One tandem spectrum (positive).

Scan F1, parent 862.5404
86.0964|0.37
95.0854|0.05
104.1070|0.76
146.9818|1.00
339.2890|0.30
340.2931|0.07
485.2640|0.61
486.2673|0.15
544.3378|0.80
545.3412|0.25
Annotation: Small ions: 104.1070 C5H14NO+, 86.0964 C5H12N+. Commonly read as 104.1070 (choline), though other structures fit. No formula scored well. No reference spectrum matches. Elutes at 3.7 min.

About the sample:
Sample origin: Mus musculus
MS platform: Q-Exactive
Preparation in this study: Portal vein blood, C18 reversed-phase LC-MS in positive mode on a Q-Exactive.
Time: 6 weeks
Genotype: LDLR knockout
Treatment: air (control)
Method: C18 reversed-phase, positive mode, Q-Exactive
Material: portal vein blood
Medium: high-fat diet
Latitude and longitude as deposited: 32.84 N, 117.26 W
Dataset: Mouse Blood Metabolites
Keywords: Mouse, Blood
